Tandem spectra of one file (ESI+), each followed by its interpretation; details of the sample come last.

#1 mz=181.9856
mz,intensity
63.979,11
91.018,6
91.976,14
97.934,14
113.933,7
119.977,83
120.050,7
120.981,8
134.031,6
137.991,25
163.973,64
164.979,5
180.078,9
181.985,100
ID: Reads as inorganic or metal-containing ion. (p = 0.80). RT 27 s.

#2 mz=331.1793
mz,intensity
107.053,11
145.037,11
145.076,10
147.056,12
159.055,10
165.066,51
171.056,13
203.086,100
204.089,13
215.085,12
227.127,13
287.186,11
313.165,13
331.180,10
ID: Low-mass fragments fit 145.076 C9H9N2+. Ranked ion formulas (unconfirmed): C15H28N2O4P+ (score 0.18, explains 48%). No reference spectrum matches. RT 242 s.

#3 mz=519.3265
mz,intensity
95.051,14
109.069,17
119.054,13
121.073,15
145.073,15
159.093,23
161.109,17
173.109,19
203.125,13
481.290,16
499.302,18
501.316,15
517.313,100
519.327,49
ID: Mass differences fit H2O to 501.316. No formula scored well. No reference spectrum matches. RT 206 s.

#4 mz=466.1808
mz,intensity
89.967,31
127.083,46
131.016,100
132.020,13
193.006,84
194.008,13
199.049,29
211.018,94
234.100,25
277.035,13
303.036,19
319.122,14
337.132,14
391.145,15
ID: No formula scored well. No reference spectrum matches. RT 179 s.

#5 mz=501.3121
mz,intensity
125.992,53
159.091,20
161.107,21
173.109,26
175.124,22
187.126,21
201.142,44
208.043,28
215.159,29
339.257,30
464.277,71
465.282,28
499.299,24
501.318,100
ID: Mass differences fit C6H10O5 to 339.257. Low-mass fragments fit 161.107 C10H13N2+, 159.091 C10H11N2+. Commonly read as 159.091 (tryptophan immonium), though other structures fit. No formula scored well. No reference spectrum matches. RT 234 s.

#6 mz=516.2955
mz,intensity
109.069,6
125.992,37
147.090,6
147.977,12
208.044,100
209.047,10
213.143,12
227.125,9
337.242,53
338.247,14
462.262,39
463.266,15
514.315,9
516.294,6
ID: Mass differences fit 3 H2O to 462.262. No formula scored well. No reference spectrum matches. RT 220 s.

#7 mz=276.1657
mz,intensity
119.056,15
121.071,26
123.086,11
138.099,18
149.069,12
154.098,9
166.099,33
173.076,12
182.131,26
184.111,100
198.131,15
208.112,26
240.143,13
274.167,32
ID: Low-mass fragments fit 154.098 C7H12N3O+. No formula scored well. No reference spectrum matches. RT 177 s.

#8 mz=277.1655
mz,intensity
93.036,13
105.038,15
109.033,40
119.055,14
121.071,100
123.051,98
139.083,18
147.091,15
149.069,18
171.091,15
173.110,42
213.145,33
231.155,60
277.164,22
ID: Low-mass fragments fit 171.091 C11H11N2+. No formula scored well. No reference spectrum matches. RT 237 s.

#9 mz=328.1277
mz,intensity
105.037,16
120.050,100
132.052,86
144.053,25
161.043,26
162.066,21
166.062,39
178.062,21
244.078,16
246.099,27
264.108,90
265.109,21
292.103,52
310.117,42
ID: Mass differences fit H2O to 310.117. No formula scored well. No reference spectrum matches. RT 34 s.

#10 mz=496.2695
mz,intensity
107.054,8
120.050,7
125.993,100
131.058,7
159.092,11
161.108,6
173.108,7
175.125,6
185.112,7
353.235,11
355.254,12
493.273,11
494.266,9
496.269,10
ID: Low-mass fragments fit 173.108 C11H13N2+, 159.092 C10H11N2+. No formula scored well. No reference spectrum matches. RT 226 s.

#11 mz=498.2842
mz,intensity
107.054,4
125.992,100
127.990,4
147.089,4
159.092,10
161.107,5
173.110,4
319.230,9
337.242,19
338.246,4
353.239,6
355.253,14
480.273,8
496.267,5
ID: Low-mass fragments fit 161.107 C10H13N2+, 159.092 C10H11N2+. No formula scored well. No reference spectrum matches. RT 224 s.

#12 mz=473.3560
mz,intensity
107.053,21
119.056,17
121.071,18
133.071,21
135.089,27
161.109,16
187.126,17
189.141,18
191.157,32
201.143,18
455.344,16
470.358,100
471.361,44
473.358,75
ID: Mass differences fit H2O to 455.344. No formula scored well. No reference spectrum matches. RT 256 s.

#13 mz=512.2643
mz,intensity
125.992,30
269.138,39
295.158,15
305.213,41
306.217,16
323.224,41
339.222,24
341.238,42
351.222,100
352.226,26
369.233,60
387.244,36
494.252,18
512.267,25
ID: Mass differences fit H2O to 494.252. No formula scored well. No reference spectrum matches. RT 203 s.

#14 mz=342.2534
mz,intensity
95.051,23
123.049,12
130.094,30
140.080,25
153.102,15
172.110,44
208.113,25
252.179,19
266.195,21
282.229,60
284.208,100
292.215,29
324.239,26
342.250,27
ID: Low-mass fragments fit 153.102 C8H13N2O+. No formula scored well. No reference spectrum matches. RT 220 s.

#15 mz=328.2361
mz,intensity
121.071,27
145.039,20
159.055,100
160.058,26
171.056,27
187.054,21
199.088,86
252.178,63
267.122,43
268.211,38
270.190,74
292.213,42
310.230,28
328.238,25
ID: No formula scored well. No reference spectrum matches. RT 196 s.

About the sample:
Source: Trachymyrmex septentrionalis and its fungal garden
Instrument: impact HD
Sample metadata: extract: dichloromethane:methanol 2:1; latitude and longitude as deposited: 34.59 N, 78.45 W; material: fungus garden
Project: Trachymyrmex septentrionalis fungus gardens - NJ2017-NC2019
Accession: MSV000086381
